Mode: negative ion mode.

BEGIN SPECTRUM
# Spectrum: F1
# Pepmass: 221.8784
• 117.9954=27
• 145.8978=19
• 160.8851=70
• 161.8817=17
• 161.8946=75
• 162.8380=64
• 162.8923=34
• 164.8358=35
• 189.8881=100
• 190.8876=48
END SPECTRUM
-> Reads as inorganic or metal-containing ion. Retention time: 1867 s. Energy setting: 21.5.

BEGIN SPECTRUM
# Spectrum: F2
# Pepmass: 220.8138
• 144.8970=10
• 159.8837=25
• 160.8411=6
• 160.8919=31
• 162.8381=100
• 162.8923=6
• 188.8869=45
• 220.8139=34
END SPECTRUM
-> Reads as inorganic or metal-containing ion. The spectrum may be mixed. Retention time: 1868 s. Energy setting: 21.5.

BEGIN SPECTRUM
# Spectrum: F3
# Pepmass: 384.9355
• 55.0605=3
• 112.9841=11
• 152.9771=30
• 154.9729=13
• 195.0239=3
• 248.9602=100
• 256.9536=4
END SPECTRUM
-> Reads as inorganic or metal-containing ion. The spectrum may be mixed. Retention time: 1868 s. Energy setting: 21.5.

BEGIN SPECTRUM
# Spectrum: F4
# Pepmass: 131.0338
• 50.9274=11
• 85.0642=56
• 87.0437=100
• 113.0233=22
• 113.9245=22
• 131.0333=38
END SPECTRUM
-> Mass differences fit H2O to 113.0233, CO2 to 87.0437. No formula scored well. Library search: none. Retention time: 1868 s. Energy setting: 21.5.

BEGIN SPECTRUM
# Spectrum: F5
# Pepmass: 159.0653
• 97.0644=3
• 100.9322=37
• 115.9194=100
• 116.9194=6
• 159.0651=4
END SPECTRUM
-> Reads as inorganic or metal-containing ion. The spectrum may be mixed. Retention time: 1869 s. Energy setting: 21.5.

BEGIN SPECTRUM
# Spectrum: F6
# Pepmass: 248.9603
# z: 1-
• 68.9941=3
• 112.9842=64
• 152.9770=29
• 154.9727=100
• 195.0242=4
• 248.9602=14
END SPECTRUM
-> Reads as inorganic or metal-containing ion. Retention time: 1869 s. Energy setting: 21.5.

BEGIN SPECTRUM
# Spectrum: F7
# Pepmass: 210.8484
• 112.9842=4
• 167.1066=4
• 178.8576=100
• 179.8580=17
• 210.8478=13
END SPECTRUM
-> Reads as inorganic or metal-containing ion. Retention time: 1870 s. Energy setting: 21.5.

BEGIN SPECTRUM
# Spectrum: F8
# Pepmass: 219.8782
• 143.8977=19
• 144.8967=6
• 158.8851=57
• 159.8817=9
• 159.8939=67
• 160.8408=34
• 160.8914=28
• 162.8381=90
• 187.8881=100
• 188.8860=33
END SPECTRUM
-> Reads as inorganic or metal-containing ion. Retention time: 1870 s. Energy setting: 21.5.

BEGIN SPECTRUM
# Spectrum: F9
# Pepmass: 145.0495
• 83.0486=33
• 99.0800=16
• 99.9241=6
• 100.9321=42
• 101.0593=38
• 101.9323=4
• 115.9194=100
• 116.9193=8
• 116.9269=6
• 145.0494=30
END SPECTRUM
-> Reads as inorganic or metal-containing ion. A better scan would help confirm this. The spectrum may be mixed. Retention time: 1871 s. Energy setting: 21.5.

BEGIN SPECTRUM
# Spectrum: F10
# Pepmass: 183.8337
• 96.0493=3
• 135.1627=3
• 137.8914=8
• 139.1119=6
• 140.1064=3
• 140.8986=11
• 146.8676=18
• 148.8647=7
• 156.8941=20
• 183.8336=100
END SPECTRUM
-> Reads as inorganic or metal-containing ion. Retention time: 1872 s. Energy setting: 21.5.

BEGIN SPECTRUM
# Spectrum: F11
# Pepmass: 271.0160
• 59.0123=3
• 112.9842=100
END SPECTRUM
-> Reads as inorganic or metal-containing ion. Retention time: 1873 s. Energy setting: 21.5.

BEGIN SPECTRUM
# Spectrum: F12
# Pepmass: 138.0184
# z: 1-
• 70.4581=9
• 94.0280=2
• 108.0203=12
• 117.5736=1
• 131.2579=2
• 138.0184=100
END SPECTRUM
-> Reads as inorganic or metal-containing ion. A better scan would help confirm this. Retention time: 1873 s. Energy setting: 21.5.

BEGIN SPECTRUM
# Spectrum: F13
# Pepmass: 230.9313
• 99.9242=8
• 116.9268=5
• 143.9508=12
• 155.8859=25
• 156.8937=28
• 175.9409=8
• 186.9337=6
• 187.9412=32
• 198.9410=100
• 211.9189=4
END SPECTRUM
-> Reads as inorganic or metal-containing ion. Retention time: 1873 s. Energy setting: 21.5.

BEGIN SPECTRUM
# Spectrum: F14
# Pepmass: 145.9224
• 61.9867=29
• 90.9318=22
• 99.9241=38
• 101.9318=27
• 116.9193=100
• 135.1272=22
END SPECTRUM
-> Reads as inorganic or metal-containing ion. Retention time: 1874 s. Energy setting: 21.5.

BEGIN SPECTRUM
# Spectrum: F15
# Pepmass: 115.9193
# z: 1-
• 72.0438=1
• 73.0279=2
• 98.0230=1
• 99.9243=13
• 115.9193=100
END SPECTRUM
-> Reads as inorganic or metal-containing ion. Retention time: 1874 s. Energy setting: 21.5.

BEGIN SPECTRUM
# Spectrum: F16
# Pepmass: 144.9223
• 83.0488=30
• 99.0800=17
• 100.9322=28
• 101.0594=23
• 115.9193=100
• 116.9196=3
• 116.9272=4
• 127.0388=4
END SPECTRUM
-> Reads as inorganic or metal-containing ion. Retention time: 1874 s. Energy setting: 21.5.

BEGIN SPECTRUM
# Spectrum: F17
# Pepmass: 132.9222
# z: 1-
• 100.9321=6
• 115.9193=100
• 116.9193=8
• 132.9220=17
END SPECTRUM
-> Reads as inorganic or metal-containing ion. A better scan would help confirm this. Retention time: 1874 s. Energy setting: 21.5.

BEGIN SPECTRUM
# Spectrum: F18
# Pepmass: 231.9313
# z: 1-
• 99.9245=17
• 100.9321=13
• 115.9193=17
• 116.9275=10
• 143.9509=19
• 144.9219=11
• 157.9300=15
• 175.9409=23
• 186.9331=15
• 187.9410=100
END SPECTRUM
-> Reads as inorganic or metal-containing ion. Retention time: 1874 s. Energy setting: 21.5.

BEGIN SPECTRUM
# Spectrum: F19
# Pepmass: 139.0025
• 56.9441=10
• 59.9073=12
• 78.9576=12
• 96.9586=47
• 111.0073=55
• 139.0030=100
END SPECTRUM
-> Reads as inorganic or metal-containing ion. A better scan would help confirm this. Retention time: 1875 s. Energy setting: 21.5.

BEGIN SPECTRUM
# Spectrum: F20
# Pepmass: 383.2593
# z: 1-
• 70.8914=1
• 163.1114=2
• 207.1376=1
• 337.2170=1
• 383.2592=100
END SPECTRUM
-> Ion formula probably C25H35O3-. Retention time: 1876 s. Energy setting: 21.5.

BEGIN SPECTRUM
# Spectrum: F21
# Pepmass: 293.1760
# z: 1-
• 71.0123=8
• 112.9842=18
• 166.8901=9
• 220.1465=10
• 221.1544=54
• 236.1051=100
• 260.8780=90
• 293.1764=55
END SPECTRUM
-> Ion C17H25O4-, likely [M-H]- of C17H26O4; structure open. A better scan would help confirm this. Retention time: 1876 s. Energy setting: 21.5.
Annotated peaks: 293.1764 C17H25O4- precursor; 236.1051 C13H16O4-•; 221.1544 C14H21O2- (C3H4O2 lost)

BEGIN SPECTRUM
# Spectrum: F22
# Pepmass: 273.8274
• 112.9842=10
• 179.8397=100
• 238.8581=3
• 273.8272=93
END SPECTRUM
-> Reads as inorganic or metal-containing ion. A better scan would help confirm this. Retention time: 1878 s. Energy setting: 21.5.

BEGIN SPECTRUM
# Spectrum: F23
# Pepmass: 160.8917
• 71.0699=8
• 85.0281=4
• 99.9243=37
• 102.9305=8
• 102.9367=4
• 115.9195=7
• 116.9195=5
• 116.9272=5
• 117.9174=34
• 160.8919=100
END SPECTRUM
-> Reads as inorganic or metal-containing ion. The spectrum may be mixed. Retention time: 1878 s. Energy setting: 21.5.

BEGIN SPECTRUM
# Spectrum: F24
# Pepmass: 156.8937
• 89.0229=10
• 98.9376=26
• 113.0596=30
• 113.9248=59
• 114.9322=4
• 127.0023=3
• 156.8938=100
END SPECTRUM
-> Reads as inorganic or metal-containing ion. The spectrum may be mixed. Retention time: 1878 s. Energy setting: 21.5.

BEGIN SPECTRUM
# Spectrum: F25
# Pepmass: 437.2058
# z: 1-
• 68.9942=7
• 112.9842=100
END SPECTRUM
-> Ion formula probably C23H30N2NaO5-. Another ion of the same compound would help confirm this. Retention time: 1879 s. Energy setting: 21.5.

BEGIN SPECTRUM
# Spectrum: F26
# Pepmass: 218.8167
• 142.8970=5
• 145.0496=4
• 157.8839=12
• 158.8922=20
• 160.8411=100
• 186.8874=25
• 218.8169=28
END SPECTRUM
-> Reads as inorganic or metal-containing ion. Retention time: 1879 s. Energy setting: 21.5.

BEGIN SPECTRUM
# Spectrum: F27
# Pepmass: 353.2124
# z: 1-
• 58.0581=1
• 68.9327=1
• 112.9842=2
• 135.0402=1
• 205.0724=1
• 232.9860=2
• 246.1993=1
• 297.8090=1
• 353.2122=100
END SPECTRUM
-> Ion formula probably C23H29O3-. A better scan would help confirm this. Retention time: 1880 s. Energy setting: 21.5.

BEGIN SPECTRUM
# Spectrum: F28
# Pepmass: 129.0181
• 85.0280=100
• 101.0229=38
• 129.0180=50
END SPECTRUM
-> Ion C5H5O4-, likely [M-H]- of C5H6O4; structure open. The spectrum may be mixed. Retention time: 1880 s. Energy setting: 21.5.

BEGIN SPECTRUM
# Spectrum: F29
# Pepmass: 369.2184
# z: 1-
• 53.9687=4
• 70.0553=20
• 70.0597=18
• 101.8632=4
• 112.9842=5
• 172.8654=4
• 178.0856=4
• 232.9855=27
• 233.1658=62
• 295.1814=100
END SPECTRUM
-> Formula candidates: C22H29N2O3- (41% of fragment height). If right, neutral C22H30N2O3, [M-H]-. If C22H29N2O3-: fragment formulas: 295.1814 C19H23N2O-, 233.1658 C14H21N2O-. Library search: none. Retention time: 1881 s. Energy setting: 21.5.

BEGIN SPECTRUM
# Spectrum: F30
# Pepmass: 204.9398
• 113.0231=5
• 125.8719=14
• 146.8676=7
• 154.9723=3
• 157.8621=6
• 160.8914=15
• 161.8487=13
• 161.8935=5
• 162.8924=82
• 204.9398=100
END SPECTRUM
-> Reads as inorganic or metal-containing ion. Retention time: 1881 s. Energy setting: 21.5.

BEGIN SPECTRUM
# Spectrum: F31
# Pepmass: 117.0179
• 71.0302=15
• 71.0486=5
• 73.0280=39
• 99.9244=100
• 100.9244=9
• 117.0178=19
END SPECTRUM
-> Reads as inorganic or metal-containing ion. The spectrum may be mixed. Retention time: 1881 s. Energy setting: 21.5.

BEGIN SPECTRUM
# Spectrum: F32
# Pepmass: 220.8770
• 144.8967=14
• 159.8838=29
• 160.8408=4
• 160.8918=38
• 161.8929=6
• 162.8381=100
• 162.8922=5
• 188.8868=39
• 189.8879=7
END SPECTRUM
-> Reads as inorganic or metal-containing ion. Retention time: 1883 s. Energy setting: 21.5.

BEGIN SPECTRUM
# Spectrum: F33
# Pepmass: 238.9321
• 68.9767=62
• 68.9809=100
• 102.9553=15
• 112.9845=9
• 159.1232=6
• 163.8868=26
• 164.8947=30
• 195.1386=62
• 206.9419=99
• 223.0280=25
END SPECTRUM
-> Reads as inorganic or metal-containing ion. Retention time: 1883 s. Energy setting: 21.5.

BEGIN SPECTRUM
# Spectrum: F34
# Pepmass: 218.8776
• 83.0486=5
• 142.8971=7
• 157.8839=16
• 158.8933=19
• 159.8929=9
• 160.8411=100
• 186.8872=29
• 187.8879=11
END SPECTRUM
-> Reads as inorganic or metal-containing ion. The spectrum may be mixed. Retention time: 1883 s. Energy setting: 21.5.

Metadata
Source: Solanum lycopersicum
Mass spectrometer: Thermo Q Exactive Plus Orbitrap
Sample metadata: extract: isopropanol/chloroform/methanol lipid extraction; method: C30 reversed phase, negative mode; strain: Moneymaker; material: roots; treatment: control (no waterlogging)
Study: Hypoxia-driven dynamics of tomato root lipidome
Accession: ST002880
